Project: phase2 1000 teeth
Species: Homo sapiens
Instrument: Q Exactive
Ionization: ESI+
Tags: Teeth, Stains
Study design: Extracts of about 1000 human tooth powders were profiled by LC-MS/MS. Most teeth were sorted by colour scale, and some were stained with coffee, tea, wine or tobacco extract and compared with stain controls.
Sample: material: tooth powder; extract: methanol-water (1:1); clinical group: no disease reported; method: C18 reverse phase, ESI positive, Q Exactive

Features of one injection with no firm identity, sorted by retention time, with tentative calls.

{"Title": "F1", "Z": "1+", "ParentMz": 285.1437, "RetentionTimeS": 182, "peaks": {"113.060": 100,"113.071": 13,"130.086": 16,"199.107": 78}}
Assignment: Tentatively C=C(C)C(=O)OCCNC(=O)NCCOC(=O)C(=C)C (C13H20N2O5, [M+H]+). Class: Carboxylic acids and derivatives. (p = 0.50).
Annotated peaks: 113.060: C6H9O2+; 113.071: C5H9N2O+; 130.086: C6H12NO2+; 199.107: C9H15N2O3+
Candidates for C13H20N2O5 [M+H]+, with the chance of each: C=C(C)C(=O)OCCNC(=O)NCCOC(=O)C(=C)C, p=0.50; something else, p=0.50

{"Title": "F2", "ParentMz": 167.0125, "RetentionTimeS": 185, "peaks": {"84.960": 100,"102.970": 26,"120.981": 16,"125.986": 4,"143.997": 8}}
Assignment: Likely inorganic or metal-containing ion. (p = 0.80)

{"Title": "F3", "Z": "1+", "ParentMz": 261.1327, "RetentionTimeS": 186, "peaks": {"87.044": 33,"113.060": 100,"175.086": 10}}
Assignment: Best ion formula, uncertain: C12H21O6+. (p = 0.63).
Annotated peaks: 87.044: C4H7O2+; 113.060: C6H9O2+

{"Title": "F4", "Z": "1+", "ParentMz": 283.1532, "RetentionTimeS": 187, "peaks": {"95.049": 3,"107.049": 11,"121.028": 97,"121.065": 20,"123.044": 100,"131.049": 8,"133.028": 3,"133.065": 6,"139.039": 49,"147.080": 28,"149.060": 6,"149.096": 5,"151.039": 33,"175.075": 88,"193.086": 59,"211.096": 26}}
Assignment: C15H23O5+; most likely C15H22O5 as [M+H]+. No structure assigned. Class: Benzene and substituted derivatives. (p = 0.84).
Annotated peaks: 107.049: C7H7O+; 121.028: C7H5O2+; 121.065: C8H9O+; 123.044: C7H7O2+; 131.049: C9H7O+; 133.065: C9H9O+; 139.039: C7H7O3+; 147.080: C10H11O+; 149.060: C9H9O2+; 149.096: C10H13O+; 151.039: C8H7O3+; 193.086: C11H13O3+; 211.096: C11H15O4+

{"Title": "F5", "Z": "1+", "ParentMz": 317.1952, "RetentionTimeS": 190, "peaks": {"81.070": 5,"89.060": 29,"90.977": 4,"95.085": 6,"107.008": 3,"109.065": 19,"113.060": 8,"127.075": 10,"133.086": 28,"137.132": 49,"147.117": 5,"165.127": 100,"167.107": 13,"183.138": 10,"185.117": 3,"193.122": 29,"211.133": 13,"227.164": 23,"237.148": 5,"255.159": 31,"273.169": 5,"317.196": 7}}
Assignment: C16H29O6+; most likely C16H28O6 as [M+H]+. No structure assigned. (p = 0.85).
Annotated peaks: 81.070: C6H9+; 89.060: C4H9O2+; 95.085: C7H11+; 109.065: C7H9O+; 113.060: C6H9O2+; 127.075: C7H11O2+; 133.086: C6H13O3+; 137.132: C10H17+; 147.117: C11H15+; 165.127: C11H17O+; 167.107: C10H15O2+; 183.138: C11H19O2+; 211.133: C12H19O3+; 227.164: C13H23O3+; 237.148: C14H21O3+; 255.159: C14H23O4+; 273.169: C14H25O5+; 317.196: C16H29O6+ precursor

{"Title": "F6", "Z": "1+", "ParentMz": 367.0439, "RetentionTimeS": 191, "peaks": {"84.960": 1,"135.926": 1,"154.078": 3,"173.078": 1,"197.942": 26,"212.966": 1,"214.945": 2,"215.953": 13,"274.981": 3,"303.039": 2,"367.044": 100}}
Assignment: Likely inorganic or metal-containing ion. (p = 0.80)

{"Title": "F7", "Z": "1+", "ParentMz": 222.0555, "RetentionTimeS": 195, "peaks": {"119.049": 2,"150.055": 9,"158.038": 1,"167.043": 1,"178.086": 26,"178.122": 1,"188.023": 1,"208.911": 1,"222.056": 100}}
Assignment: The ion is C9H13NNaO2S+. Another ion of the same compound would help confirm this.

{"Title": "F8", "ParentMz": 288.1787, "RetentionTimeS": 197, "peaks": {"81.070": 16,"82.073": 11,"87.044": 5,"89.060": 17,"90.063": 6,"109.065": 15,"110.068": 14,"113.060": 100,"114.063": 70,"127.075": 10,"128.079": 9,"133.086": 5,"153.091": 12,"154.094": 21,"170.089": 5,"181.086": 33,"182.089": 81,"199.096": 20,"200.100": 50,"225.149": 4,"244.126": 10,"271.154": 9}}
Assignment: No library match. Formula: undetermined. Small ions: 127.075 C7H11O2+, 113.060 C6H9O2+, 109.065 C7H9O+, 89.060 C4H9O2+, 81.070 C6H9+. Commonly read as 89.060 (polyethylene glycol unit), though other structures fit.

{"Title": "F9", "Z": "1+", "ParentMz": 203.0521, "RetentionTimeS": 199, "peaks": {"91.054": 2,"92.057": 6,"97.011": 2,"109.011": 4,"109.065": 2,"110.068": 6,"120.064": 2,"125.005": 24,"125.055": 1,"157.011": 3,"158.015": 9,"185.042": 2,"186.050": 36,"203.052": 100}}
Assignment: Tentatively Diphenylsulfoxide, [O-][S+](c1ccccc1)c1ccccc1 (C12H10OS, [M+H]+). Class: Benzene and substituted derivatives. (p = 0.63).
Annotated peaks: 91.054: C7H7+; 97.011: C5H5S+; 109.011: C6H5S+; 125.005: C6H5OS+; 185.042: C12H9S+; 186.050: C12H10S+•; 203.052: C12H11OS+ precursor
Candidates for C12H10OS [M+H]+, with the chance of each: Diphenylsulfoxide, [O-][S+](c1ccccc1)c1ccccc1, p=0.63; something else, p=0.37

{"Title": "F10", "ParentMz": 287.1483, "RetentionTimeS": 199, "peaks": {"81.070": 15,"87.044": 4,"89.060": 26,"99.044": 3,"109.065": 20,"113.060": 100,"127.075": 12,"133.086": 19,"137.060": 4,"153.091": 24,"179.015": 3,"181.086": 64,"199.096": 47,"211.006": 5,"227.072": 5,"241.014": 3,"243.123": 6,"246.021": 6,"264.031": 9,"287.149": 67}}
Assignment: C14H23O6+; most likely C14H22O6 as [M+H]+. No structure assigned. A better scan would help confirm this. (p = 0.86).
Annotated peaks: 81.070: C6H9+; 89.060: C4H9O2+; 109.065: C7H9O+; 113.060: C6H9O2+; 127.075: C7H11O2+; 133.086: C6H13O3+; 137.060: C8H9O2+; 153.091: C9H13O2+; 181.086: C10H13O3+; 199.096: C10H15O4+; 243.123: C12H19O5+; 287.149: C14H23O6+ precursor

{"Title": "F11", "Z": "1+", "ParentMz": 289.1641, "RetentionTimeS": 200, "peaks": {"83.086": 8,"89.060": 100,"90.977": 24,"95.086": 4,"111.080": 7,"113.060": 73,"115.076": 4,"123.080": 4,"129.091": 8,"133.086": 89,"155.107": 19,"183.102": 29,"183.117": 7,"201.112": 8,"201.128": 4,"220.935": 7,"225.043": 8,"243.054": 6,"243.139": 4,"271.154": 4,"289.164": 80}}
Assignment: C14H25O6+; most likely C14H24O6 as [M+H]+. No structure assigned. A better scan would help confirm this. (p = 0.85).
Annotated peaks: 83.086: C6H11+; 89.060: C4H9O2+; 95.086: C7H11+; 111.080: C7H11O+; 113.060: C6H9O2+; 115.076: C6H11O2+; 123.080: C8H11O+; 129.091: C7H13O2+; 133.086: C6H13O3+; 155.107: C9H15O2+; 183.102: C10H15O3+; 201.112: C10H17O4+; 289.164: C14H25O6+ precursor

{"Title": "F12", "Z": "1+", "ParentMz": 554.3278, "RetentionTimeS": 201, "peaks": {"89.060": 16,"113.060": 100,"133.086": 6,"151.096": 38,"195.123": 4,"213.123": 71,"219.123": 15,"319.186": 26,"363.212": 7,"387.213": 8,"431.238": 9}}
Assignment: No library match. Formula: undetermined. Small ions: 151.096 C6H15O4+, 133.086 C6H13O3+, 113.060 C6H9O2+, 89.060 C4H9O2+. Commonly read as 89.060 (polyethylene glycol unit), though other structures fit.

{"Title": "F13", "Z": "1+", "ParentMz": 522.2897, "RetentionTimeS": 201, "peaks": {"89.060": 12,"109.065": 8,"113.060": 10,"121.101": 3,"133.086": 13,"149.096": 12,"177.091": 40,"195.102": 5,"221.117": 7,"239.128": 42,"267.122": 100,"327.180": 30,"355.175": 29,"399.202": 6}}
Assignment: C24H44NO11+; most likely C24H40O11 as [M+NH4]+. No structure assigned. (p = 0.85).
Annotated peaks: 89.060: C4H9O2+; 109.065: C7H9O+; 113.060: C6H9O2+; 133.086: C6H13O3+; 149.096: C10H13O+; 177.091: C11H13O2+; 195.102: C11H15O3+; 221.117: C13H17O3+; 239.128: C13H19O4+; 267.122: C14H19O5+; 327.180: C17H27O6+

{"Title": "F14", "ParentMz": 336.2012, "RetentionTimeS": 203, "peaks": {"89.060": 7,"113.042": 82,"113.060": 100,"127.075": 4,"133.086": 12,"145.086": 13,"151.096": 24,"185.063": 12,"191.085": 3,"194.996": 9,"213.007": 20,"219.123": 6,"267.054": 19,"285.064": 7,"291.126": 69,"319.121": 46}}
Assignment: C15H30NO7+; most likely C15H26O7 as [M+NH4]+. No structure assigned. Much of the strong signal is not assigned to this ion.

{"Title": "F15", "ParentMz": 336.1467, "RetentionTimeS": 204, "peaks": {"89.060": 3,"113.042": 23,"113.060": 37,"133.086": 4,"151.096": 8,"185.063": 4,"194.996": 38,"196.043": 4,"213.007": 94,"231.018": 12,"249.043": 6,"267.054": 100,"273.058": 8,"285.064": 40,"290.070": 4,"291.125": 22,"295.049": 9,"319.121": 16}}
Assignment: Best ion formula, uncertain: C14H26NO6S+. A better scan would help confirm this. Much of the strong signal is not assigned to this ion.

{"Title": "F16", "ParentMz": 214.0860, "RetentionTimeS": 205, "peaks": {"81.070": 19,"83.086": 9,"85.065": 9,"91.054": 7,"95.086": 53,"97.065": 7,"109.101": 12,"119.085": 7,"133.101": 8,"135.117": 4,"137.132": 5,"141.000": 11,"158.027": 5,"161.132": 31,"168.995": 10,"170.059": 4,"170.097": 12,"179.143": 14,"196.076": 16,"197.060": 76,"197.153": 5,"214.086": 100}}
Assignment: Best ion formula, uncertain: C13H12NO2+.

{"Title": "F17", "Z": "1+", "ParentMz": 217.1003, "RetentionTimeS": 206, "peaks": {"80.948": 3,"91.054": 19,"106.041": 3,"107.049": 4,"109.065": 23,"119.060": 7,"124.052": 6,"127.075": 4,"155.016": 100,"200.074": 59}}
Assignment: C9H17N2O2S+; most likely C9H13NO2S as [M+NH4]+. No structure assigned. Class: Benzene and substituted derivatives. (p = 0.94).
Annotated peaks: 91.054: C7H7+; 109.065: C7H9O+; 119.060: C7H7N2+; 127.075: C7H11O2+; 200.074: C9H14NO2S+
Candidates for C9H13NO2S [M+NH4]+, with the chance of each: N1,N1,4-trimethylbenzene-1-sulfonamide, Cc1ccc(S(=O)(=O)N(C)C)cc1, p=0.10; Ethyl tosylamide, CCNS(=O)(=O)c1ccc(C)cc1, p=0.04; something else, p=0.86

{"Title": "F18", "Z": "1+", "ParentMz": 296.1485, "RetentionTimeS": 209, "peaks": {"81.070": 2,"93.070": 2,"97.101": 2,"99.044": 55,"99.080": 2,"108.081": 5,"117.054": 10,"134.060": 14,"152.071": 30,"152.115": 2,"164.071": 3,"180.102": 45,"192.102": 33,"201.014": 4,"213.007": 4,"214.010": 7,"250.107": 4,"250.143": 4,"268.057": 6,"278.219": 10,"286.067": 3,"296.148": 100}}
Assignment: Best ion formula, uncertain: C15H22NO5+. (p = 0.53).
Annotated peaks: 81.070: C6H9+; 93.070: C7H9+; 99.044: C5H7O2+; 108.081: C7H10N+; 117.054: C5H9O3+; 134.060: C8H8NO+; 152.071: C8H10NO2+; 164.071: C9H10NO2+; 180.102: C10H14NO2+; 192.102: C11H14NO2+; 250.107: C13H16NO4+; 250.143: C14H20NO3+; 296.148: C15H22NO5+ precursor

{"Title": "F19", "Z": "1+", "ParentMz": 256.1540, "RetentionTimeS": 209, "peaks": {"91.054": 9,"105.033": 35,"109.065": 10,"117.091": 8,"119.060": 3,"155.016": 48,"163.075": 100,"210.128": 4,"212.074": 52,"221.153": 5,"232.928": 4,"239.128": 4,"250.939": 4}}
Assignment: Best ion formula, uncertain: C13H22NO4+. (p = 0.82).
Annotated peaks: 91.054: C7H7+; 105.033: C7H5O+; 109.065: C7H9O+; 117.091: C6H13O2+; 163.075: C10H11O2+; 239.128: C13H19O4+

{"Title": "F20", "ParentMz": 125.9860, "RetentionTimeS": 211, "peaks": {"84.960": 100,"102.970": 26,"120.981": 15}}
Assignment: Probably not a sample metabolite as such: calcium adduct ion, CaC3H4NO2+. (p = 0.65)

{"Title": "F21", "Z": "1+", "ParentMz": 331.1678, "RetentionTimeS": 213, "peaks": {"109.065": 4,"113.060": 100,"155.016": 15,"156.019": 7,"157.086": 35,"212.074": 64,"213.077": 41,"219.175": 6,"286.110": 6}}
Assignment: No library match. Formula: undetermined. Small ions: 157.086 C8H13O3+, 113.060 C6H9O2+.

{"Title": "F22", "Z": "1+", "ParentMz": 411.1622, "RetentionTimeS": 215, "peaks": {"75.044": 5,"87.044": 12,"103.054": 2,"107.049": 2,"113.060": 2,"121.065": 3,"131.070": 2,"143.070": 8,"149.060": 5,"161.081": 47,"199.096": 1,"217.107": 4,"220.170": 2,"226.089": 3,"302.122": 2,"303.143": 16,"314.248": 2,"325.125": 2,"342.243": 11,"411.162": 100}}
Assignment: C18H28NaO9+; most likely C18H28O9 as [M+Na]+. No structure assigned. Another ion of the same compound would help confirm this. (p = 0.71).
Annotated peaks: 75.044: C3H7O2+; 87.044: C4H7O2+; 121.065: C8H9O+; 131.070: C6H11O3+; 143.070: C7H11O3+; 149.060: C9H9O2+; 161.081: C7H13O4+; 217.107: C10H17O5+; 303.143: C14H23O7+; 325.125: C14H22NaO7+; 411.162: C18H28NaO9+ precursor
